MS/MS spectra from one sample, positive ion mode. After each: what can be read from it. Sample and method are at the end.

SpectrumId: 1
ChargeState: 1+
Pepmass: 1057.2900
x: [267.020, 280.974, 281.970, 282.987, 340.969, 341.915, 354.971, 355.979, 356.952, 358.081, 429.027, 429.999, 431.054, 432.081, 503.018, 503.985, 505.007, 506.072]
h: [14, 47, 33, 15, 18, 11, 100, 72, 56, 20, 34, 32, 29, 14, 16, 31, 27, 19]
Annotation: Reads as siloxane background ion. A better scan would help confirm this. (p = 0.93). tR 24.8 min.

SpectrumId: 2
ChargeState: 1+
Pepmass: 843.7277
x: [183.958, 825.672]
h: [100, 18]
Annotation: Best ion formula, uncertain: C49H100N2O6P+. A better scan would help confirm this. Much of the strong signal is not assigned to this ion. tR 24.9 min.

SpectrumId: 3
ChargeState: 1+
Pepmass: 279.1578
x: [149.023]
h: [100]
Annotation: Ion C16H23O4+, likely [M+H]+ of C16H22O4; structure open. Likely class: Benzene and substituted derivatives. (p = 0.88). tR 24.9 min.
Possible structures for C16H22O4 [M+H]+ (probability): Diisobutyl phthalate, CC(C)COC(=O)c1ccccc1C(=O)OCC(C)C, p=29% | Dibutyl phthalate, CCCCOC(=O)c1ccccc1C(=O)OCCCC, p=8% | Octyl hydrogen phthalate, CCCCCCCCOC(=O)c1ccccc1C(=O)O, p=7% | none of these, p=56%

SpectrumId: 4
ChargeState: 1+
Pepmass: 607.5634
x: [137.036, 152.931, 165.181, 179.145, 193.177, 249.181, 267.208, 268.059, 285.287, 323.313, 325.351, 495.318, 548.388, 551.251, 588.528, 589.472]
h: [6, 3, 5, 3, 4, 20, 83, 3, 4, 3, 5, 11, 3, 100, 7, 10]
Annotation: Best ion formula, uncertain: C39H75O4+. A better scan would help confirm this. tR 25.0 min.

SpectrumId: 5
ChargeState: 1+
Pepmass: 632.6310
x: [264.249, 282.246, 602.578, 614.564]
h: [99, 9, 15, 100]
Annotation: Best ion formula, uncertain: C42H82NO2+. A better scan would help confirm this. Much of the strong signal is not assigned to this ion. tR 25.3 min.

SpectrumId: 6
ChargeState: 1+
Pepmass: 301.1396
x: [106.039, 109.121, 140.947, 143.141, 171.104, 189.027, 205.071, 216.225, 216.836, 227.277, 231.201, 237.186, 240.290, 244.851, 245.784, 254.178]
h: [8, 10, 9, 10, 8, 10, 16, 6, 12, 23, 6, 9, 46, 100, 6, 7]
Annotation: The ion is C16H22NaO4+. Another ion of the same compound would help confirm this. tR 25.4 min.

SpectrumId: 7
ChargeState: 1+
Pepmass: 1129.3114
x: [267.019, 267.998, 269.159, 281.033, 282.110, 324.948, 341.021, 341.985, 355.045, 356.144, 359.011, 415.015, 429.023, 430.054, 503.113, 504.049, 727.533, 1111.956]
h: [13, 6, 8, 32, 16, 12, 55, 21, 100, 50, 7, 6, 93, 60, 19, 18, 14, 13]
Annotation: Reads as siloxane background ion. A better scan would help confirm this. (p = 0.93). tR 25.4 min.

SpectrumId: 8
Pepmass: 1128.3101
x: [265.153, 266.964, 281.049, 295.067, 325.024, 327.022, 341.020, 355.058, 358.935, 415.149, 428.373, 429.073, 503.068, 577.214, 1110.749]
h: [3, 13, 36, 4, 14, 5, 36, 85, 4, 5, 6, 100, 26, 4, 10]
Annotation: Reads as siloxane background ion. A better scan would help confirm this. (p = 0.93). tR 25.4 min.

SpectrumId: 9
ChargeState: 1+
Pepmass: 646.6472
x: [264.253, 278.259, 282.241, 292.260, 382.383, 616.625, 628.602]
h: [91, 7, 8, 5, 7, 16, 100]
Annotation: The ion is C43H84NO2+. A better scan would help confirm this. Much of the strong signal is not assigned to this ion. tR 25.5 min.

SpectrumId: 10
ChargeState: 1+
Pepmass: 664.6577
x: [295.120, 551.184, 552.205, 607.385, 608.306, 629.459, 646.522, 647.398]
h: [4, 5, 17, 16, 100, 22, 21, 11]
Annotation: Best ion formula, uncertain: C43H86NO3+. A better scan would help confirm this. Much of the strong signal is not assigned to this ion. tR 25.5 min.

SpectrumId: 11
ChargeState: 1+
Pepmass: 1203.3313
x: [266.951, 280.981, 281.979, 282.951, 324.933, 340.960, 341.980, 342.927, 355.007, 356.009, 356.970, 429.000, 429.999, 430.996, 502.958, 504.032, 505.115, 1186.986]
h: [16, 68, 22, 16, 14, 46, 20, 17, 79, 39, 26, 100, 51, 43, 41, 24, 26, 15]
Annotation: Reads as siloxane background ion. A better scan would help confirm this. (p = 0.93). tR 25.6 min.

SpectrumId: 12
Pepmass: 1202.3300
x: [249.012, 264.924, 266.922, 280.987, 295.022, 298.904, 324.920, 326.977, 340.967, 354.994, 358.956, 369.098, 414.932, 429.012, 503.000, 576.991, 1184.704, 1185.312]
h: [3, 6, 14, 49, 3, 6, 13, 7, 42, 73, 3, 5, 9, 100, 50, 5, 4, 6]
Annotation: Reads as siloxane background ion. A better scan would help confirm this. (p = 0.93). tR 25.6 min.

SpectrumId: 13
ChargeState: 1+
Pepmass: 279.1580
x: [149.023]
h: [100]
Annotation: Ion C16H23O4+, likely [M+H]+ of C16H22O4; structure open. Likely class: Benzene and substituted derivatives. (p = 0.81). tR 25.7 min.
Possible structures for C16H22O4 [M+H]+ (probability): Dibutyl phthalate, CCCCOC(=O)c1ccccc1C(=O)OCCCC, p=27% | Diisobutyl phthalate, CC(C)COC(=O)c1ccccc1C(=O)OCC(C)C, p=6% | Octyl hydrogen phthalate, CCCCCCCCOC(=O)c1ccccc1C(=O)O, p=5% | none of these, p=62%

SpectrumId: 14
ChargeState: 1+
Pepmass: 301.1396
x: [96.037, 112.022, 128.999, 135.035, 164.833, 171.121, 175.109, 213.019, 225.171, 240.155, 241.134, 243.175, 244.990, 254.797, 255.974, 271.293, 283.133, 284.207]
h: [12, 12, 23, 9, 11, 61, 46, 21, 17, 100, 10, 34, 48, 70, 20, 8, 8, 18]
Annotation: Best ion formula, uncertain: C16H22NaO4+. A better scan would help confirm this. tR 25.7 min.

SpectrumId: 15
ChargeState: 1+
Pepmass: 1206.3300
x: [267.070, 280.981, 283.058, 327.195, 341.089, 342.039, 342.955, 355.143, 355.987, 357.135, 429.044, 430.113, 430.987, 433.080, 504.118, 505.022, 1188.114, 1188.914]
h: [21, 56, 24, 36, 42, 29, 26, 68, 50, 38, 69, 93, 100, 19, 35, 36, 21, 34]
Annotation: Reads as siloxane background ion. A better scan would help confirm this. (p = 0.93). tR 25.8 min.

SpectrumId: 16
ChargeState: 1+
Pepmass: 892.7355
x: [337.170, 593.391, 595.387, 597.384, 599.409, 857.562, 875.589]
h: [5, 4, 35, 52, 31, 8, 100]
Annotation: Best ion formula, uncertain: C57H98NO6+. Much of the strong signal is not assigned to this ion. tR 25.8 min.

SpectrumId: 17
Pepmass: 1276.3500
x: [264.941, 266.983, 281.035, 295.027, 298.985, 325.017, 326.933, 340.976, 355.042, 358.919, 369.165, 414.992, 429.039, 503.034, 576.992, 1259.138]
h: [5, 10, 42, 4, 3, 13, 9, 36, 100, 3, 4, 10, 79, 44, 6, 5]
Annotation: Reads as siloxane background ion. A better scan would help confirm this. (p = 0.93). tR 25.9 min.

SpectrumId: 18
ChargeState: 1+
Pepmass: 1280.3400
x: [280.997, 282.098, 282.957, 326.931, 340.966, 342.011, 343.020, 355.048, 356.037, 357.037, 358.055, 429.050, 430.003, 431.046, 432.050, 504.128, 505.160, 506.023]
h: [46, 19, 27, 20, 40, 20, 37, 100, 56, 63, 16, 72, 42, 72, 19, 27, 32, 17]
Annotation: Reads as siloxane background ion. A better scan would help confirm this. (p = 0.91). tR 25.9 min.

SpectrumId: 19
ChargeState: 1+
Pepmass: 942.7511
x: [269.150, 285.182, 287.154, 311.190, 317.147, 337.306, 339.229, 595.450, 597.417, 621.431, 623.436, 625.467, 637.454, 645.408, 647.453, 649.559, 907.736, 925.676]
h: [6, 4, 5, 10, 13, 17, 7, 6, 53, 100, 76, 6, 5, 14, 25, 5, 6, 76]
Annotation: Best ion formula, uncertain: C61H100NO6+. tR 26.0 min.

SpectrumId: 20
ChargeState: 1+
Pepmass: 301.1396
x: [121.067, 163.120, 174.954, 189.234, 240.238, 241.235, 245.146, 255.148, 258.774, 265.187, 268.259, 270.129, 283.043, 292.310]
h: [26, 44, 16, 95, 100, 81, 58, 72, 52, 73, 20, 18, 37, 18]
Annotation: Best ion formula, uncertain: C16H22NaO4+. A better scan would help confirm this. tR 26.0 min.

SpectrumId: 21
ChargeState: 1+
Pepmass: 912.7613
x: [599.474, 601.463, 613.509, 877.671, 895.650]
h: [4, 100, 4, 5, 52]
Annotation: Best ion formula, uncertain: C57H102NO7+. A better scan would help confirm this. Much of the strong signal is not assigned to this ion. tR 26.1 min.

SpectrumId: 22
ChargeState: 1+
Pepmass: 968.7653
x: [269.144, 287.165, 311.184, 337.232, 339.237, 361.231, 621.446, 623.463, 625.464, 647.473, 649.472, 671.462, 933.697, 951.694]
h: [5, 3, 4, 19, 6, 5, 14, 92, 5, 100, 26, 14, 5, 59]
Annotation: Best ion formula, uncertain: C63H102NO6+. tR 26.1 min.

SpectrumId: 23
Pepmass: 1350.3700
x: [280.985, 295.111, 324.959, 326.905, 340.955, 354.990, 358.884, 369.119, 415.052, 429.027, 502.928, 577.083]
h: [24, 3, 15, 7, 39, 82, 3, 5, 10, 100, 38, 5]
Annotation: Reads as siloxane background ion. A better scan would help confirm this. (p = 0.93). tR 26.2 min.

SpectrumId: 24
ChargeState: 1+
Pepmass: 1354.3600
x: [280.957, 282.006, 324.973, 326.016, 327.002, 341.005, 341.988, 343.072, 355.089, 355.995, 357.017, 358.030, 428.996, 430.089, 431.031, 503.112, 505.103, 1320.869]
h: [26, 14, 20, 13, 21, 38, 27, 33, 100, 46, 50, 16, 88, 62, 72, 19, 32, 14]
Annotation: Reads as siloxane background ion. A better scan would help confirm this. (p = 0.93). tR 26.2 min.

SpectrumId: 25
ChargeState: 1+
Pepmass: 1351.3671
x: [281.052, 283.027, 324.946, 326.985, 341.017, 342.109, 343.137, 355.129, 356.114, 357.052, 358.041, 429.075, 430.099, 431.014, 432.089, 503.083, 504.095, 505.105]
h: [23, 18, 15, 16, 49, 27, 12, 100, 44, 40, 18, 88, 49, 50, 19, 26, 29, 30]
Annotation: Reads as siloxane background ion. A better scan would help confirm this. (p = 0.93). tR 26.3 min.

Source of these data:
Species: Homo sapiens
MS platform: LTQ Velos ETD
Preparation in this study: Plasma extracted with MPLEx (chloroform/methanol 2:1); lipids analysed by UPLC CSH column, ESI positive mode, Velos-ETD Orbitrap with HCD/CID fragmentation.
Method: LC-MS/MS lipidomics, positive mode
Material: blood plasma
Clinical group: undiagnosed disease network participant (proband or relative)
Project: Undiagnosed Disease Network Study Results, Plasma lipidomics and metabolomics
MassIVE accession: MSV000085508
